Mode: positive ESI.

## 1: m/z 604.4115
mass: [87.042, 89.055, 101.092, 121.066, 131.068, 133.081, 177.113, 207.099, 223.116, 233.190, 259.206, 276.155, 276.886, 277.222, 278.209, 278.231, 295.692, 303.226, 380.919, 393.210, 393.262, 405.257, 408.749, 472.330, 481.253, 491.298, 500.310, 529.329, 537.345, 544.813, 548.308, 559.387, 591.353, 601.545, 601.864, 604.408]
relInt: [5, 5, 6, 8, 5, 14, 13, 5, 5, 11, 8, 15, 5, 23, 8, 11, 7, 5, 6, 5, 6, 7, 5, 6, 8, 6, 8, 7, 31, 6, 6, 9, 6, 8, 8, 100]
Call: Best ion formula, uncertain: C28H62NO10S+. This spectrum alone may not be enough to confirm it. Observed at 837 s.

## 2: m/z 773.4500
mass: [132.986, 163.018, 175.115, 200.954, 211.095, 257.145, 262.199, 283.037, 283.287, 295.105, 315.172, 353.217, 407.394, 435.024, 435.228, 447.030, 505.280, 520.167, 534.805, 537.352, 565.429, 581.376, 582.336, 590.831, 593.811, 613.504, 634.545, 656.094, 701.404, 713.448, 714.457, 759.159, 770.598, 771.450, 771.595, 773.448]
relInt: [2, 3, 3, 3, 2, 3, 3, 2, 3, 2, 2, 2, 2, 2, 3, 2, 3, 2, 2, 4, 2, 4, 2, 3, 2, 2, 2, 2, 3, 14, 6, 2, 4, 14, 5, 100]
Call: Best ion formula, uncertain: C41H66NaO12+. A better scan would help confirm this. Observed at 838 s.

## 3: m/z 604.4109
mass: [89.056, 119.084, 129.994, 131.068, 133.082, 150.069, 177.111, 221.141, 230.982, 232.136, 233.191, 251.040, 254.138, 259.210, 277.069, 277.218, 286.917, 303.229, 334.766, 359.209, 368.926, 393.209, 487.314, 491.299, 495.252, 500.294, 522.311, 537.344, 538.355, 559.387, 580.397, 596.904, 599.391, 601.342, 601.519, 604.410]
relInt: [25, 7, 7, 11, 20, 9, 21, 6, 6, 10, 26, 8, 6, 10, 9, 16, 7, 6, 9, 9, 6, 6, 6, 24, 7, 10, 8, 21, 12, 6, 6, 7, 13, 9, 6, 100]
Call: Best ion formula, uncertain: C28H62NO10S+. This spectrum alone may not be enough to confirm it. Observed at 842 s.

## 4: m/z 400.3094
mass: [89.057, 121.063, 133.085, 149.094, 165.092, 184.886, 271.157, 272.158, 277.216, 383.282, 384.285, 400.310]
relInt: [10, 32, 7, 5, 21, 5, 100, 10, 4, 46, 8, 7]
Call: The ion is C22H42NO5+. A better scan would help confirm this. Some main peaks are unassigned, so the spectrum may be mixed. Observed at 843 s.

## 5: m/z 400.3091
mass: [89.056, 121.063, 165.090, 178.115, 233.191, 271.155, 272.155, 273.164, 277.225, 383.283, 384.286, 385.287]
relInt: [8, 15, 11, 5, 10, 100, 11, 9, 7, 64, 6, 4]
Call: The ion is C22H42NO5+. A better scan would help confirm this. Observed at 845 s.

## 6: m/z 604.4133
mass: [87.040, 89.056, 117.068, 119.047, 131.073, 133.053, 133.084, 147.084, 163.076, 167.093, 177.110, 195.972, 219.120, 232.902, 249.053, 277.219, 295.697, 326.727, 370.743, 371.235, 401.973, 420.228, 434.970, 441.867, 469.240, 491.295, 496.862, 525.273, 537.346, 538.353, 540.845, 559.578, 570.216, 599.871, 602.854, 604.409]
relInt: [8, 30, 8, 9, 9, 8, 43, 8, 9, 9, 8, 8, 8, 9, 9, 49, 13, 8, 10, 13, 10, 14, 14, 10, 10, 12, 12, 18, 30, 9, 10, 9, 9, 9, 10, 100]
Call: Best ion formula, uncertain: C28H62NO10S+. This spectrum alone may not be enough to confirm it. Observed at 845 s.

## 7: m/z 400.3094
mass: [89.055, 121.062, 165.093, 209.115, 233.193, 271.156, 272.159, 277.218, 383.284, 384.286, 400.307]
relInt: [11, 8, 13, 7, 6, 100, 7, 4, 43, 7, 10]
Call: The ion is C22H42NO5+. A better scan would help confirm this. Observed at 846 s.

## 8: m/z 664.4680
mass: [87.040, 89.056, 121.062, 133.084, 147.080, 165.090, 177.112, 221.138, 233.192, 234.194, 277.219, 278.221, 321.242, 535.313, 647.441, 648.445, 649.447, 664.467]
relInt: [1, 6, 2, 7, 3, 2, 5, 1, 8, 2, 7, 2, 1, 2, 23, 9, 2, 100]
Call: The ion is C34H66NO11+. Observed at 849 s.

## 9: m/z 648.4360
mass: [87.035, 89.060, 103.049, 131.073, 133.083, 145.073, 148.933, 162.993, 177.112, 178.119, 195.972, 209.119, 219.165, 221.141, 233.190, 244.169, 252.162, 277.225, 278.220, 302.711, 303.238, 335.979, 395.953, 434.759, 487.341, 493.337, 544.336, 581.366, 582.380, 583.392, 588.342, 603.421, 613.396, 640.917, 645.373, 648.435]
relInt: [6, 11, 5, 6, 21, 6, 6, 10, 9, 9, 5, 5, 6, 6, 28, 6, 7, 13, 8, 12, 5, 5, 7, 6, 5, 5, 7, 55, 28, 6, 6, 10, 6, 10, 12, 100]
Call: Best ion formula, uncertain: C33H62NO11+. This spectrum alone may not be enough to confirm it. Observed at 849 s.

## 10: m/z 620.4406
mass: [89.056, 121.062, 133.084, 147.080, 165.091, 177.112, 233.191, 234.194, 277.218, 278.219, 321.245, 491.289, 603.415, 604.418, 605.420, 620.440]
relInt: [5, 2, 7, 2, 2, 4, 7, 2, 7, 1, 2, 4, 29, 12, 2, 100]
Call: The ion is C32H62NO10+. Observed at 852 s.

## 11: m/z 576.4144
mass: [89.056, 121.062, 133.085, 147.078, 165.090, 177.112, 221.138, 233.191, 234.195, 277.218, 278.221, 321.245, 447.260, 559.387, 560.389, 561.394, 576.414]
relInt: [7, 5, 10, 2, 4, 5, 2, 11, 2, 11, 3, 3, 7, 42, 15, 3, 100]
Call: [M+NH4]+ of C30H54O9, probably Anapoe-X-114, CC(C)(C)CC(C)(C)c1ccc(OCCOCCOCCOCCOCCOCCOCCOCCO)cc1. Likely class: Benzene and substituted derivatives. Observed at 852 s.
Candidates for C30H54O9 [M+NH4]+, with the chance of each: Anapoe-X-114, CC(C)(C)CC(C)(C)c1ccc(OCCOCCOCCOCCOCCOCCOCCOCCO)cc1: 0.75; CCCCCCCCc1ccc(OCCOCCOCCOCCOCCOCCOCCOCCO)cc1: 0.04; none of these: 0.21

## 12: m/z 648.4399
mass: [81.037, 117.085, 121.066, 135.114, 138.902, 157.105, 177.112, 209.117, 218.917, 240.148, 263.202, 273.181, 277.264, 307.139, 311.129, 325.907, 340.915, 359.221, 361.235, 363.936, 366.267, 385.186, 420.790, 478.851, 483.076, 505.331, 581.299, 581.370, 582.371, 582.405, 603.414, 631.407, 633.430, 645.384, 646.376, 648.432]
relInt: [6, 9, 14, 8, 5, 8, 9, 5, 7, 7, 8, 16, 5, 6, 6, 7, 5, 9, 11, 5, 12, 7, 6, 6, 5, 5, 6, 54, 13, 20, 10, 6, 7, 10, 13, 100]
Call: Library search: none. No confident formula. Losses from the precursor: NH3 to 631.407, CH3NO to 603.414. Observed at 852 s.

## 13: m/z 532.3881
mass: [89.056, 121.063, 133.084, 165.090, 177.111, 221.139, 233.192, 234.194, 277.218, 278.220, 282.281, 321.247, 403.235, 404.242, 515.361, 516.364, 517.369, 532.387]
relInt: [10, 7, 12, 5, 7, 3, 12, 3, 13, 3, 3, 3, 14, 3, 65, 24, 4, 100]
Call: The ion is C28H54NO8+. Observed at 853 s.

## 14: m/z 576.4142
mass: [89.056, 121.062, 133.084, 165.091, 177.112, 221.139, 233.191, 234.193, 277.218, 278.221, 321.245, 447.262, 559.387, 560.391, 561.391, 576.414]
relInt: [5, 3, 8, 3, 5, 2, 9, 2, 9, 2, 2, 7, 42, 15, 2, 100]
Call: [M+NH4]+ of C30H54O9, probably Anapoe-X-114, CC(C)(C)CC(C)(C)c1ccc(OCCOCCOCCOCCOCCOCCOCCOCCO)cc1. Observed at 854 s.
Candidates for C30H54O9 [M+NH4]+, with the chance of each: Anapoe-X-114, CC(C)(C)CC(C)(C)c1ccc(OCCOCCOCCOCCOCCOCCOCCOCCO)cc1: 0.75; CCCCCCCCc1ccc(OCCOCCOCCOCCOCCOCCOCCOCCO)cc1: 0.04; none of these: 0.21

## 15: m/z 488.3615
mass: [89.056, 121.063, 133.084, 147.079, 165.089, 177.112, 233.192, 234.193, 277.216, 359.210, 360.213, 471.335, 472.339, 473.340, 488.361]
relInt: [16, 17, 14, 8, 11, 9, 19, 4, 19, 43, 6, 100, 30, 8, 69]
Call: The ion is C26H50NO7+. A better scan would help confirm this. Observed at 854 s.

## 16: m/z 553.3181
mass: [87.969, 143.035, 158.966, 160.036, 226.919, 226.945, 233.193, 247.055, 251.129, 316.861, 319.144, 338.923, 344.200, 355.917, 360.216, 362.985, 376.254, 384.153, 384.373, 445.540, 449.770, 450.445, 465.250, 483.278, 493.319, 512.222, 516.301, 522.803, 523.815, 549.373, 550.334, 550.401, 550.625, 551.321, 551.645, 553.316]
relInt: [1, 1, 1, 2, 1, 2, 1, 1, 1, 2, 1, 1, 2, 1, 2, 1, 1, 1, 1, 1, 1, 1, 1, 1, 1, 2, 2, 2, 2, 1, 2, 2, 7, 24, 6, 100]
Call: The ion is C28H50KO8+. Another ion of the same compound would help confirm this. Observed at 856 s.

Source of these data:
Species: Citrus sinensis
Instrument: maXis 4G
Study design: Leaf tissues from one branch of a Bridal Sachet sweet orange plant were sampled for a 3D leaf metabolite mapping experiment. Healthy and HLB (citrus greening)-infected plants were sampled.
Sample: material: leaf; extract: ethanol (100%)
Project: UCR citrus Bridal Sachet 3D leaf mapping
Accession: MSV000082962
